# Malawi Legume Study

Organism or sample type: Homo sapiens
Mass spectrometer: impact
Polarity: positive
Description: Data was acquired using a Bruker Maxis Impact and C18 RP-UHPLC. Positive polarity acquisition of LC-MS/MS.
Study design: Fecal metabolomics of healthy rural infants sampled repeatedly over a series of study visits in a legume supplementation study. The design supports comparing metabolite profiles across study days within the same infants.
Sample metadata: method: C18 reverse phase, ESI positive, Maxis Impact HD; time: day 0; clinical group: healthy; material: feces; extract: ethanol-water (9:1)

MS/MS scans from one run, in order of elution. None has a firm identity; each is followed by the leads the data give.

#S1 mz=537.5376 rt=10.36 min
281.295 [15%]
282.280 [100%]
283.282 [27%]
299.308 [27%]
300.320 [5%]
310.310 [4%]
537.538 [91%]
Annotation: [M+H]+ of C34H68N2O2; a weak lead is N-[2-(hexadecanoylamino)ethyl]hexadecanamide, CCCCCCCCCCCCCCCC(=O)NCCNC(=O)CCCCCCCCCCCCCCC or something close to it. Likely class: Fatty Acyls. A better scan would help confirm this.
Structure candidates for C34H68N2O2 [M+H]+, most likely first: N-[2-(hexadecanoylamino)ethyl]hexadecanamide, CCCCCCCCCCCCCCCC(=O)NCCNC(=O)CCCCCCCCCCCCCCC, p=58% | none of these, p=42%
Assigned peaks: 537.538 C34H69N2O2+ precursor | 299.308 C18H39N2O+ | 282.280 C18H36NO+ | 281.295 C18H37N2+

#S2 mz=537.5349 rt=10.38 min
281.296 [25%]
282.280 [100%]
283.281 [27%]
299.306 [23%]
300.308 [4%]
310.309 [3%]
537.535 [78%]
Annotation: [M+H]+ of C34H68N2O2; a weak lead is N-[2-(hexadecanoylamino)ethyl]hexadecanamide, CCCCCCCCCCCCCCCC(=O)NCCNC(=O)CCCCCCCCCCCCCCC or something close to it. Likely class: Fatty Acyls.
Structure candidates for C34H68N2O2 [M+H]+, most likely first: N-[2-(hexadecanoylamino)ethyl]hexadecanamide, CCCCCCCCCCCCCCCC(=O)NCCNC(=O)CCCCCCCCCCCCCCC, p=67% | none of these, p=33%
Assigned peaks: 537.535 C34H69N2O2+ precursor | 299.306 C18H39N2O+ | 282.280 C18H36NO+ | 281.296 C18H37N2+

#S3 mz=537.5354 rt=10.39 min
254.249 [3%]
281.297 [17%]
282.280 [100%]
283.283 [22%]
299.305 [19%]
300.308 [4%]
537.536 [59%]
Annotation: [M+H]+ of C34H68N2O2; a weak lead is N-[2-(hexadecanoylamino)ethyl]hexadecanamide, CCCCCCCCCCCCCCCC(=O)NCCNC(=O)CCCCCCCCCCCCCCC or something close to it.
Structure candidates for C34H68N2O2 [M+H]+, most likely first: N-[2-(hexadecanoylamino)ethyl]hexadecanamide, CCCCCCCCCCCCCCCC(=O)NCCNC(=O)CCCCCCCCCCCCCCC, p=68% | none of these, p=32%
Assigned peaks: 537.536 C34H69N2O2+ precursor | 299.305 C18H39N2O+ | 282.280 C18H36NO+ | 281.297 C18H37N2+

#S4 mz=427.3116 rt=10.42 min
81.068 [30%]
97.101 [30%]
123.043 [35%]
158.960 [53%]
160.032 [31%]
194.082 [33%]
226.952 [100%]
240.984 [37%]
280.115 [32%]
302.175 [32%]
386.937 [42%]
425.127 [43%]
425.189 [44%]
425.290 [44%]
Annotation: By mass alone: 97.101 C7H13+.

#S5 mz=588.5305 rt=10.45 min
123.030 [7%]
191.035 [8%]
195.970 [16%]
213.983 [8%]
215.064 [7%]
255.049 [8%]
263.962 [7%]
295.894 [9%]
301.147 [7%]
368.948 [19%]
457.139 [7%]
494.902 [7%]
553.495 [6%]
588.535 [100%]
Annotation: Tentative composition C38H70NO3+. A better scan would help confirm this.

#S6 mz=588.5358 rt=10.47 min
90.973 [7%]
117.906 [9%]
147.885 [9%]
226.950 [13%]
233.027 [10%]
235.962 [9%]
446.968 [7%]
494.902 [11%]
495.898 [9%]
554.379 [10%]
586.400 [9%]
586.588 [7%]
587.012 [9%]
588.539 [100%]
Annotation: Tentative composition C38H70NO3+. A better scan would help confirm this.

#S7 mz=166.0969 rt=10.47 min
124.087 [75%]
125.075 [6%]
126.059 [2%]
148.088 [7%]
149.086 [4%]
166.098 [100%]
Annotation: Ion C8H12N3O+, likely [M+H]+ of C8H11N3O; structure open.
Structure candidates for C8H11N3O [M+H]+, most likely first: CC(=O)Nc1ccc(C)c(N)n1 (in silico), p=8% | CC(=O)Nc1cc(C)cc(N)n1 (in silico), p=4% | CC(=O)Nc1nc(N)ccc1C (in silico), p=3% | none of these, p=85%
Assigned peaks: 166.098 C8H12N3O+ precursor | 148.088 C8H10N3+ (loss of H2O) | 124.087 C6H10N3+ (loss of C2H2O)
